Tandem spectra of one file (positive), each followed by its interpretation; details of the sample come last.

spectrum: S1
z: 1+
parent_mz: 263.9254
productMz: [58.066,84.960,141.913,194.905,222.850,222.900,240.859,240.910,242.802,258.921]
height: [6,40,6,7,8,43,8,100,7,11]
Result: Reads as inorganic or metal-containing ion. Estimated probability 0.80. Observed at 0.7 min.

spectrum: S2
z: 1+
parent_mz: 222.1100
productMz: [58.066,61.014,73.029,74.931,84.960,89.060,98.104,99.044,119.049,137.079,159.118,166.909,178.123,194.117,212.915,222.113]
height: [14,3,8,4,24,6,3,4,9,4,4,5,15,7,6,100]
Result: Ion C12H16NO3+, likely [M+H]+ of C12H15NO3; structure open. Estimated probability 0.80. Observed at 0.5 min.
Fragment ions: 222.113 precursor; 194.117 C11H16NO2+ (CO lost); 178.123 C11H16NO+ (CO2 lost); 119.049 C8H7O+; 99.044 C5H7O2+; 73.029 C3H5O2+; 58.066 C3H8N+

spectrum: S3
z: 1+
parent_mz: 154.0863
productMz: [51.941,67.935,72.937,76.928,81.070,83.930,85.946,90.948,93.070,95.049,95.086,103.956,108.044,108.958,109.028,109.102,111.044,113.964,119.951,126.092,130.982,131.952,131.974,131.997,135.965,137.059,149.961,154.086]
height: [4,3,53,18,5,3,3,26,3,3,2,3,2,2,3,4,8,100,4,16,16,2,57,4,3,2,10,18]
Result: Tentative composition C8H12NO2+. This ion alone may not settle the call. Much of the strong signal is not assigned to this ion. Observed at 0.6 min.

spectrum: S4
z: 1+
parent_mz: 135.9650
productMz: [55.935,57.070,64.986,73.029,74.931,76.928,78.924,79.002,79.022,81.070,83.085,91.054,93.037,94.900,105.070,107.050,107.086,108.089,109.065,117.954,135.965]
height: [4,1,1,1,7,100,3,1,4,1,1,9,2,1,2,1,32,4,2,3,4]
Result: Reads as inorganic or metal-containing ion. A better scan would help confirm this. Estimated probability 0.78. Observed at 0.6 min.

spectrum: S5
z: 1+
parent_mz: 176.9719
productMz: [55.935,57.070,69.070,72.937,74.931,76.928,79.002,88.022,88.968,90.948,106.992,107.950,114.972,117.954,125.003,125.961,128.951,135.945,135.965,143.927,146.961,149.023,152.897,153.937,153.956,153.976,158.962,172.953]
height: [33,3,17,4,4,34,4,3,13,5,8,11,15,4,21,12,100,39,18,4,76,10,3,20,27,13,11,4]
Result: Reads as inorganic or metal-containing ion. Estimated probability 0.80. Observed at 0.6 min.

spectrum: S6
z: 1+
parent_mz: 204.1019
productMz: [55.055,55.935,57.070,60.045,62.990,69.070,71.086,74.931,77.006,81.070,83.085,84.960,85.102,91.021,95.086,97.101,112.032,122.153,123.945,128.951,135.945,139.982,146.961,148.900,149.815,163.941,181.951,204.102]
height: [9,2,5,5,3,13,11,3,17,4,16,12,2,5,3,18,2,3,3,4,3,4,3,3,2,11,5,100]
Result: Tentative composition C12H14NO2+. Observed at 0.6 min.

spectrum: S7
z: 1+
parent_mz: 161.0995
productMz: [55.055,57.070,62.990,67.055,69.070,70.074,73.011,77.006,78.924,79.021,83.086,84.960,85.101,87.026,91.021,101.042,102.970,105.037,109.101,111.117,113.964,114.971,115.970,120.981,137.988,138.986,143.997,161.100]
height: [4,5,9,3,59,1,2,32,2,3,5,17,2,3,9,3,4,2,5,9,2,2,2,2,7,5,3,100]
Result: Ion C8H17OS+, likely [M+H]+ of C8H16OS; structure open. Estimated probability 0.84. Observed at 0.6 min.
Structure candidates for C8H16OS [M+H]+, most likely first: 0.22 1-sulfinyloctane, CCCCCCCC=S=O; 0.04 3-butyl-1-oxido-2,3,4,5-tetrahydrothiophen-1-ium, CCCCC1CC[S+]([O-])C1; 0.04 2,4,6-trimethylthiane 1-oxide, CC1CC(C)S(=O)C(C)C1; 0.70 something else
Fragment ions: 161.100 precursor; 111.117 C8H15+ (H2OS lost); 109.101 C8H13+ (H4OS lost); 105.037 C4H9OS+ (C4H8 lost); 101.042 C5H9S+ (C3H8O lost); 91.021 C3H7OS+ (C5H10 lost); 87.026 C4H7S+ (C4H10O lost); 83.086 C6H11+ (C2H6OS lost); 79.021 C2H7OS+ (C6H10 lost); 77.006 C2H5OS+ (C6H12 lost); 69.070 C5H9+ (C3H8OS lost); 67.055 C5H7+ (C3H10OS lost); 62.990 CH3OS+ (C7H14 lost); 57.070 C4H9+; 55.055 C4H7+

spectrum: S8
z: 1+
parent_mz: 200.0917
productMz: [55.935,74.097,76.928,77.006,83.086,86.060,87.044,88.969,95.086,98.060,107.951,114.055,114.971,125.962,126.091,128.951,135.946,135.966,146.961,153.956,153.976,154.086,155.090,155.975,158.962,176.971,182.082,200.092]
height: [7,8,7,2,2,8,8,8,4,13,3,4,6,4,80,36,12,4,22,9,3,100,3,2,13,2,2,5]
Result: Ion C9H14NO4+, likely [M+H]+ of C9H13NO4; structure open. Estimated probability 0.75. Observed at 0.6 min.
Structure candidates for C9H13NO4 [M+H]+, most likely first: 0.12 4-(2,6-dioxopiperidin-1-yl)butanoic acid, O=C(O)CCCN1C(=O)CCCC1=O; 0.88 something else
Fragment ions: 200.092 precursor; 154.086 C8H12NO2+ (CH2O2 lost); 126.091 C7H12NO+ (C2H2O3 lost); 98.060 C5H8NO+; 87.044 C4H7O2+; 86.060 C4H8NO+

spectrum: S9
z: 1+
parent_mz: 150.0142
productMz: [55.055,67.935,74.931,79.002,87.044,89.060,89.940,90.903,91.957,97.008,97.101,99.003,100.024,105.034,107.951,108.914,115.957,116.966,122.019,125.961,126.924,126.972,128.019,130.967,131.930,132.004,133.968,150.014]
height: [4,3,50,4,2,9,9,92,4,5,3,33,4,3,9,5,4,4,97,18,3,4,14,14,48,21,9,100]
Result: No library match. No confident formula. Precursor loses H2O to 132.004, CO to 122.019. Observed at 0.7 min.

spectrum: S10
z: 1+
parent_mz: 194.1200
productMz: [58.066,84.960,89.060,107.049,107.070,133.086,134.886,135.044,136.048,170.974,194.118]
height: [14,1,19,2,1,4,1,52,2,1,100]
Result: Ion C11H16NO2+, likely [M+H]+ of C11H15NO2; structure open. Estimated probability 0.84. Observed at 0.6 min.
Structure candidates for C11H15NO2 [M+H]+, most likely first: 0.20 Butyl 4-aminobenzoate, CCCCOC(=O)c1ccc(N)cc1; 0.04 pentyl pyridine-4-carboxylate, CCCCCOC(=O)c1ccncc1; 0.76 something else
Fragment ions: 194.118 precursor; 135.044 C8H7O2+ (C3H9N lost); 58.066 C3H8N+

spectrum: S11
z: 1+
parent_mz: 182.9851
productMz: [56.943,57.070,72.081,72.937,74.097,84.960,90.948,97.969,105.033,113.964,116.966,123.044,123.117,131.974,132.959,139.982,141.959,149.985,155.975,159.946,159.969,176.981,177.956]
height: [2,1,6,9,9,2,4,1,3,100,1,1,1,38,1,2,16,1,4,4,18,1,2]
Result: Reads as inorganic or metal-containing ion. Estimated probability 0.80. Observed at 0.6 min.

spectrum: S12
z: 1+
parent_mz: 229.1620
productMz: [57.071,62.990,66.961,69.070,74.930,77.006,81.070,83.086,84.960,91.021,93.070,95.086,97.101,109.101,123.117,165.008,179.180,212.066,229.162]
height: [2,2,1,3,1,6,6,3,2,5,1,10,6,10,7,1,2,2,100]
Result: Ion C13H25OS+, likely [M+H]+ of C13H24OS; structure open. Estimated probability 0.86. Observed at 0.7 min.
Fragment ions: 229.162 precursor; 179.180 C13H23+ (H2OS lost); 123.117 C9H15+; 109.101 C8H13+; 97.101 C7H13+; 95.086 C7H11+; 93.070 C7H9+; 91.021 C3H7OS+; 83.086 C6H11+; 81.070 C6H9+; 77.006 C2H5OS+; 69.070 C5H9+; 62.990 CH3OS+; 57.071 C4H9+

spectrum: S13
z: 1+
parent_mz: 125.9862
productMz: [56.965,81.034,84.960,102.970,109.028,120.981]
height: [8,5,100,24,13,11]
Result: Likely calcium adduct ion: CaC3H4NO2+. Estimated probability 0.65. Observed at 0.7 min.

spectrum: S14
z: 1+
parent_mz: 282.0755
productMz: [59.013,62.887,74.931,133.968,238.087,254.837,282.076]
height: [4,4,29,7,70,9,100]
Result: Tentative composition C16H12NO4+. Estimated probability 0.83. Observed at 0.7 min.
Fragment ions: 282.076 precursor; 238.087 C15H12NO2+ (CO2 lost); 59.013 C2H3O2+

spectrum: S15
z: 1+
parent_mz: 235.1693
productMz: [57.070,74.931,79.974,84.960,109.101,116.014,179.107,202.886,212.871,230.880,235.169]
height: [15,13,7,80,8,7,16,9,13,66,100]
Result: Tentative composition C15H23O2+. Much of the strong signal is not assigned to this ion. Observed at 0.8 min.

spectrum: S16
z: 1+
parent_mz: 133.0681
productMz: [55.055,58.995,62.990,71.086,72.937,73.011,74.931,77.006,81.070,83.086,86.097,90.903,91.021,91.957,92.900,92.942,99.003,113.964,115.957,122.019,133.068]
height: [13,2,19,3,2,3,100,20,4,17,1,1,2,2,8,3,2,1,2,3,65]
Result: Tentative composition C6H13OS+. Observed at 0.7 min.

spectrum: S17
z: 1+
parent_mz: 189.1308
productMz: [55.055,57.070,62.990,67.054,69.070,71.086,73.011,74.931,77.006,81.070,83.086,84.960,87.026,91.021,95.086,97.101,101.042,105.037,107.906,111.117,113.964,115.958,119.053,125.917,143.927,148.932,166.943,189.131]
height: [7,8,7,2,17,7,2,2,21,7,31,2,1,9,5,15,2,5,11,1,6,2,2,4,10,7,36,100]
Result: Ion C10H21OS+, likely [M+H]+ of C10H20OS; structure open. Estimated probability 0.73. Observed at 0.5 min.
Fragment ions: 189.131 precursor; 119.053 C5H11OS+ (C5H10 lost); 111.117 C8H15+ (C2H6OS lost); 105.037 C4H9OS+ (C6H12 lost); 101.042 C5H9S+ (C5H12O lost); 97.101 C7H13+ (C3H8OS lost); 95.086 C7H11+ (C3H10OS lost); 91.021 C3H7OS+ (C7H14 lost); 83.086 C6H11+; 81.070 C6H9+; 77.006 C2H5OS+; 73.011 C3H5S+; 71.086 C5H11+; 69.070 C5H9+; 67.054 C5H7+; 62.990 CH3OS+; 57.070 C4H9+; 55.055 C4H7+

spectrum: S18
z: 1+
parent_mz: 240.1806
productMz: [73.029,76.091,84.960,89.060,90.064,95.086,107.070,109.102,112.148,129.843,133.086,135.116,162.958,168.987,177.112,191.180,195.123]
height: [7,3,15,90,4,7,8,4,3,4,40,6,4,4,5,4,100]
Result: Tentatively 3,6,9,12-Tetraoxatetradecan-1-ol, CCOCCOCCOCCOCCO (C10H22O5, [M+NH4]+). Estimated probability 0.52. Observed at 0.5 min.
Structure candidates for C10H22O5 [M+NH4]+, most likely first: 0.52 3,6,9,12-Tetraoxatetradecan-1-ol, CCOCCOCCOCCOCCO; 0.48 something else
Fragment ions: 195.123 C8H19O5+ (C2H7N lost); 177.112 C8H17O4+ (C2H9NO lost); 107.070 C4H11O3+; 95.086 C7H11+; 89.060 C4H9O2+; 73.029 C3H5O2+

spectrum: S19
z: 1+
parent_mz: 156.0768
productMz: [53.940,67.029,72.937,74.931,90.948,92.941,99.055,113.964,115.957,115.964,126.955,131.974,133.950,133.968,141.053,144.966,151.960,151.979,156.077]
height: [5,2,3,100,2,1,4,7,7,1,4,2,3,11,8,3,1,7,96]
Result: Tentative composition C6H10N3O2+. A better scan would help confirm this. Much of the strong signal is not assigned to this ion. Observed at 0.7 min.

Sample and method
Mass spectrometer: Q Exactive
Preparation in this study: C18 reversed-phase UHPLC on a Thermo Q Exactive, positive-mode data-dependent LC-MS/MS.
This injection: run type: standard; material: standard mix; method: C18 reversed-phase UHPLC, Q Exactive, positive mode
Project: EMP 500 Metabolomics
Keywords: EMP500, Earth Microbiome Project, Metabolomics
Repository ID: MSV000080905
